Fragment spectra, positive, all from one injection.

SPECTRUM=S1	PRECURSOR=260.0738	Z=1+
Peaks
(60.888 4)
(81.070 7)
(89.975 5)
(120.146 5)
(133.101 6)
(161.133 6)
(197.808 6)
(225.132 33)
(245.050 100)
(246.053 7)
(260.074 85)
Ion formula probably C14H14NO2S+. RT = 5.7 min.
Peak assignments: 260.074 C14H14NO2S+ precursor | 245.050 C13H11NO2S+• | 81.070 C6H9+

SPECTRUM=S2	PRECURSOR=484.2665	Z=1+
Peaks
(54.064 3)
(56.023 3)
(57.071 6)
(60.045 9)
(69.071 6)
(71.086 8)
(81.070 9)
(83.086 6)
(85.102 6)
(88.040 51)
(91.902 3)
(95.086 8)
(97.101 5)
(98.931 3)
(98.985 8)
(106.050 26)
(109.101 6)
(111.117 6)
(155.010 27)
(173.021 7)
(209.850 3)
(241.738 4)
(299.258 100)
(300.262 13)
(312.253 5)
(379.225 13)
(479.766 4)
Tentatively the lipid LPS 15:0 (C21H42NO9P, [M+H]+). RT = 5.7 min.
Peak assignments: 379.225 C18H36O6P+ | 299.258 C18H35O3+ | 173.021 C3H10O6P+ | 155.010 C3H8O5P+ | 111.117 C8H15+ | 109.101 C8H13+ | 106.050 C3H8NO3+ | 98.985 H4O4P+ | 97.101 C7H13+ | 95.086 C7H11+ | 88.040 C3H6NO2+ | 85.102 C6H13+ | 83.086 C6H11+ | 81.070 C6H9+ | 71.086 C5H11+ | 69.071 C5H9+ | 60.045 C2H6NO+ | 57.071 C4H9+

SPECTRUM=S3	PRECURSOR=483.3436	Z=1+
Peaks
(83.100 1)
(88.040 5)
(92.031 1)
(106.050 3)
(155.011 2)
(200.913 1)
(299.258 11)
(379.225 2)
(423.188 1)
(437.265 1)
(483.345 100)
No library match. No formula scored well. Small ions: 106.050 C3H8NO3+, 88.040 C3H6NO2+. RT = 5.8 min

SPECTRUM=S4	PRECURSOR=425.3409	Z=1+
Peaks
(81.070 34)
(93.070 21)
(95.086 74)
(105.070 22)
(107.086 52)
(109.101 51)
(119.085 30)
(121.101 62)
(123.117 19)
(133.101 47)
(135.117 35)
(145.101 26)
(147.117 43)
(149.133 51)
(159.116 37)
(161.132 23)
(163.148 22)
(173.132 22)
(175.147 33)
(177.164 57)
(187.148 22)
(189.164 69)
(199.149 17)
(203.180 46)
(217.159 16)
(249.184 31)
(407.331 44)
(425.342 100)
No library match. No formula scored well. Losses from the precursor: H2O to 407.331. Small ions: 173.132 C13H17+, 163.148 C12H19+, 161.132 C12H17+, 159.116 C12H15+, 149.133 C11H17+, 147.117 C11H15+, 145.101 C11H13+, 135.117 C10H15+, 133.101 C10H13+, 123.117 C9H15+, 121.101 C9H13+, 119.085 C9H11+, 109.101 C8H13+, 107.086 C8H11+, 105.070 C8H9+, 95.086 C7H11+, 93.070 C7H9+, 81.070 C6H9+. RT = 5.8 min

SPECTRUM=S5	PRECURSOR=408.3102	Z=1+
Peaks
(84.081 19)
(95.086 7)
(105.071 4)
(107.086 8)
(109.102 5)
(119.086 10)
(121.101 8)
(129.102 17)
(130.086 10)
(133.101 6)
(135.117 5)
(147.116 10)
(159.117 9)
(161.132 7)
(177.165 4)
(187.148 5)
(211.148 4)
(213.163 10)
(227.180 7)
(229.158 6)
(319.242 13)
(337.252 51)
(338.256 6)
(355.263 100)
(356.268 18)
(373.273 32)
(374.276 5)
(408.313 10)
Likely 7alpha-hydroxy-3-oxo-5beta-cholan-24-oate, CC(CCC(=O)O)C1CCC2C3C(O)CC4CC(=O)CCC4(C)C3CCC12C or a close isomer (C24H38O4, [M+NH4]+). Class: Steroids and steroid derivatives. RT = 5.8 min.
Structure candidates for C24H38O4 [M+NH4]+, most likely first: 7alpha-hydroxy-3-oxo-5beta-cholan-24-oate, CC(CCC(=O)O)C1CCC2C3C(O)CC4CC(=O)CCC4(C)C3CCC12C: 0.34 | 12alpha-hydroxy-3-oxo-5beta-cholan-24-oate, CC(CCC(=O)O)C1CCC2C3CCC4CC(=O)CCC4(C)C3CC(O)C12C: 0.17 | CC(CCC(=O)O)C1CCC2C3CC(=O)C4CC(O)CCC4(C)C3CCC12C: 0.12 | 3beta-Hydroxy-11-oxo-5beta-cholan-24-oic Acid, CC(CCC(=O)O)C1CCC2C3CCC4CC(O)CCC4(C)C3C(=O)CC12C: 0.05 | none of these: 0.32
Peak assignments: 408.313 C24H42NO4+ precursor | 373.273 C24H37O3+ loss of H2O + NH3 | 355.263 C24H35O2+ loss of 2 H2O + NH3 | 337.252 C24H33O+ loss of H9NO3 | 319.242 C24H31+ loss of H11NO4 | 213.163 C16H21+ | 211.148 C16H19+ | 187.148 C14H19+ | 177.165 C13H21+ | 161.132 C12H17+ | 159.117 C12H15+ | 135.117 C10H15+ | 133.101 C10H13+ | 121.101 C9H13+ | 119.086 C9H11+ | 109.102 C8H13+ | 107.086 C8H11+ | 105.071 C8H9+ | 95.086 C7H11+

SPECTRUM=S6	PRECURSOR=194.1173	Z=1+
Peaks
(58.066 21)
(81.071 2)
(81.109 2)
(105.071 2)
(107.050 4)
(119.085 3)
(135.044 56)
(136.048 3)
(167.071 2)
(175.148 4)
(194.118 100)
Tentatively (4-carboxyphenyl)methyl-trimethylazanium, C[N+](C)(C)Cc1ccc(C(=O)O)cc1 (C11H16NO2, [M]+). RT = 5.8 min.
Structure candidates for C11H16NO2 [M]+, most likely first: (4-carboxyphenyl)methyl-trimethylazanium, C[N+](C)(C)Cc1ccc(C(=O)O)cc1: 0.57 | (3-carboxyphenyl)methyl-trimethylazanium, C[N+](C)(C)Cc1cccc(C(=O)O)c1: 0.06 | none of these: 0.37
Peak assignments: 194.118 C11H16NO2+ precursor | 135.044 C8H7O2+ loss of C3H9N | 119.085 C9H11+ loss of C2H5NO2 | 107.050 C7H7O+ loss of C4H9NO | 81.071 C6H9+ | 58.066 C3H8N+

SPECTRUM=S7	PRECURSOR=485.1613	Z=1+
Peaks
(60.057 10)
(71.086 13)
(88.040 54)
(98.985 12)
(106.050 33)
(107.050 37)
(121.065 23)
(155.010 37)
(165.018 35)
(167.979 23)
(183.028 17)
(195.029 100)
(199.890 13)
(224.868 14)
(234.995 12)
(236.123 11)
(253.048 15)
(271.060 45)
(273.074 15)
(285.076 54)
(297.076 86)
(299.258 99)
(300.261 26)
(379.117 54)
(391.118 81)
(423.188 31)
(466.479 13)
C29H25O7+; most likely C29H24O7 as [M+H]+. No structure assigned. RT = 5.8 min.
Peak assignments: 391.118 C23H19O6+ loss of C6H6O | 379.117 C22H19O6+ | 297.076 C17H13O5+ | 285.076 C16H13O5+ | 271.060 C15H11O5+ | 195.029 C9H7O5+ | 183.028 C8H7O5+ | 165.018 C8H5O4+ | 121.065 C8H9O+ | 107.050 C7H7O+ | 71.086 C5H11+

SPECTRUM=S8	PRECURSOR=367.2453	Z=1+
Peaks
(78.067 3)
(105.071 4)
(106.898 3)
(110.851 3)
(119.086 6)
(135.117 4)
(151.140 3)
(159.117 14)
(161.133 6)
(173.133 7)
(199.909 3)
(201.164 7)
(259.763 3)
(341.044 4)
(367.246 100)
Ion formula probably C19H36NaO5+. This ion alone may not settle the call. RT = 5.8 min.
Peak assignments: 367.246 C19H36NaO5+ precursor | 201.164 C15H21+ | 173.133 C13H17+ | 161.133 C12H17+ | 159.117 C12H15+ | 135.117 C10H15+ | 119.086 C9H11+ | 105.071 C8H9+

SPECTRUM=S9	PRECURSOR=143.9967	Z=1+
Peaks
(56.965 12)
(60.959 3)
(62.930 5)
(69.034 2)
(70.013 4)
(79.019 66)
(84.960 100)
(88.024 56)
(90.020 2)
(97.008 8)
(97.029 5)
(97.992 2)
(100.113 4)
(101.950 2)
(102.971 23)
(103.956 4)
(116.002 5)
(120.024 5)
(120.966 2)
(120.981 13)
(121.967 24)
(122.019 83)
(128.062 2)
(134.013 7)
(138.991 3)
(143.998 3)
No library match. No formula scored well. Small ions: 97.029 C5H5O2+, 79.019 C5H3O+. RT = 5.8 min

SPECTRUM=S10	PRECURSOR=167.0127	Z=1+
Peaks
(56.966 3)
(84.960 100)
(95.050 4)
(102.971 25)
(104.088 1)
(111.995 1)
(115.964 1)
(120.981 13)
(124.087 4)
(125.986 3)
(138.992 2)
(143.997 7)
Likely inorganic or metal-containing ion. RT = 5.9 min

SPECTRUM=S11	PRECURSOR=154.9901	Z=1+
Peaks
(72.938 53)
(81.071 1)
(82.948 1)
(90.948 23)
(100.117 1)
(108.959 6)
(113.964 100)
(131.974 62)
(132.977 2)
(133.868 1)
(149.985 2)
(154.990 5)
Likely inorganic or metal-containing ion. RT = 5.9 min

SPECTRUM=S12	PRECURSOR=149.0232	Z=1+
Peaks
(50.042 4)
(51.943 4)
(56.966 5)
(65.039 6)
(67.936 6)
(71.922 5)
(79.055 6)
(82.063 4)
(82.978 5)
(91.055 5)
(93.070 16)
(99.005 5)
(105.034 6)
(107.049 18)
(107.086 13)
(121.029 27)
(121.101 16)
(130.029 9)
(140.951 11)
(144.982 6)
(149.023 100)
The ion is C8H5O3+. A better scan would help confirm this. RT = 5.9 min

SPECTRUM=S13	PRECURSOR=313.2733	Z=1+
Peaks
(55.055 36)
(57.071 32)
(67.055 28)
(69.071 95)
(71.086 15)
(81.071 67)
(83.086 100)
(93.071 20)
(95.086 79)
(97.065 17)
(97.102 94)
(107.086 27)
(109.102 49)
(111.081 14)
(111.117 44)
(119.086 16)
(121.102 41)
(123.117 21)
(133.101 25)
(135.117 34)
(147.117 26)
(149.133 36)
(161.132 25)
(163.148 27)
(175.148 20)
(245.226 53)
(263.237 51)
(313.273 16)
C19H37O3+; most likely C19H36O3 as [M+H]+. No structure assigned. Class: Fatty Acyls. RT = 6.0 min.
Peak assignments: 313.273 C19H37O3+ precursor | 263.237 C18H31O+ loss of CH6O2 | 245.226 C18H29+ loss of CH8O3 | 163.148 C12H19+ | 161.132 C12H17+ | 149.133 C11H17+ | 147.117 C11H15+ | 135.117 C10H15+ | 133.101 C10H13+ | 123.117 C9H15+ | 121.102 C9H13+ | 119.086 C9H11+ | 111.117 C8H15+ | 111.081 C7H11O+ | 109.102 C8H13+ | 107.086 C8H11+ | 97.102 C7H13+ | 97.065 C6H9O+ | 95.086 C7H11+ | 93.071 C7H9+ | 83.086 C6H11+ | 81.071 C6H9+ | 71.086 C5H11+ | 69.071 C5H9+ | 67.055 C5H7+ | 57.071 C4H9+ | 55.055 C4H7+

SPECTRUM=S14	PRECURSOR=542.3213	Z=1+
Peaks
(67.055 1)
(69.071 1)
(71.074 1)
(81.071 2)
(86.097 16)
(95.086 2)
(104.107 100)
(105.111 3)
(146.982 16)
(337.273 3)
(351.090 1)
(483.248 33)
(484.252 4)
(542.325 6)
C26H50NNaO7P+; most likely C26H50NO7P as [M+Na]+. No structure assigned. Class: Glycerophospholipids. RT = 6.0 min.
Peak assignments: 542.325 C26H50NNaO7P+ precursor | 483.248 C23H41NaO7P+ loss of C3H9N | 146.982 C2H5NaO4P+ | 104.107 C5H14NO+ | 86.097 C5H12N+

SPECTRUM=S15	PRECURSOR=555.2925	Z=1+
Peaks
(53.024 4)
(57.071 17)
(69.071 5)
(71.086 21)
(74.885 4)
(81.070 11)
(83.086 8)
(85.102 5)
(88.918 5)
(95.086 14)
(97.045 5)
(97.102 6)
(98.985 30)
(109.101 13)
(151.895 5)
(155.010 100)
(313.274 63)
Probably LPI 16:0, C25H49O12P, as [M+H-H2O]+. RT = 6.1 min.
Peak assignments: 313.274 C19H37O3+ | 155.010 C3H8O5P+ | 109.101 C8H13+ | 98.985 H4O4P+ | 97.102 C7H13+ | 95.086 C7H11+ | 85.102 C6H13+ | 83.086 C6H11+ | 81.070 C6H9+ | 71.086 C5H11+ | 69.071 C5H9+ | 57.071 C4H9+

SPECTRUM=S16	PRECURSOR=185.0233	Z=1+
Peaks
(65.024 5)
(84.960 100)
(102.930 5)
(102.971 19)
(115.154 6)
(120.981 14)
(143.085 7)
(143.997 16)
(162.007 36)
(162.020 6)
Likely calcium adduct ion: CaC5H9N2O3+. RT = 6.1 min

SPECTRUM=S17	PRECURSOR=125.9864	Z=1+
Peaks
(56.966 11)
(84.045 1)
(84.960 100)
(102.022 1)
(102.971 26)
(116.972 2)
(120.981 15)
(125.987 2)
Likely calcium adduct ion: CaC3H4NO2+. RT = 6.2 min

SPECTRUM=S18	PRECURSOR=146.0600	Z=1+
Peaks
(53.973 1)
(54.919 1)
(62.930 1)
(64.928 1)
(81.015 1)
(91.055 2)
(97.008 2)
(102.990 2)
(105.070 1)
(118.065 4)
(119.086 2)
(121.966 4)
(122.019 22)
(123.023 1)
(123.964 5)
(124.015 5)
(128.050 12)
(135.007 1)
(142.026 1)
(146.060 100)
The ion is C9H8NO+. RT = 6.2 min

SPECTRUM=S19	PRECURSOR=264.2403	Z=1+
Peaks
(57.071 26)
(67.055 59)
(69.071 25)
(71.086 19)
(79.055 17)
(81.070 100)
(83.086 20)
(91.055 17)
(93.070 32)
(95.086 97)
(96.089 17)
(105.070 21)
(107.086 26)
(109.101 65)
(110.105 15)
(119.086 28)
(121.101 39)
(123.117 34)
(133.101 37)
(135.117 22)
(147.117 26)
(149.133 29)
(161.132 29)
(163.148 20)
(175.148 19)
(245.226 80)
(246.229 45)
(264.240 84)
Ion formula probably C18H31O+. The selected precursor is its M+1 isotope peak. RT = 6.2 min

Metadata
Organism or sample type: Rattus norvegicus
Mass spectrometer: Q Exactive
Extract: methanol-water methanol-water (1:1)
Strain: Sprague Dawley
Latitude and longitude as deposited: 42.06 N, 87.67 W
Time: time point 1
Method: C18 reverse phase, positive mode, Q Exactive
Treatment: control diet
Material: feces
Title: ONR Primary - Stool and Plasma
Keywords: ONR, GNPS, Metabolomics, Rat, Feces, Blood
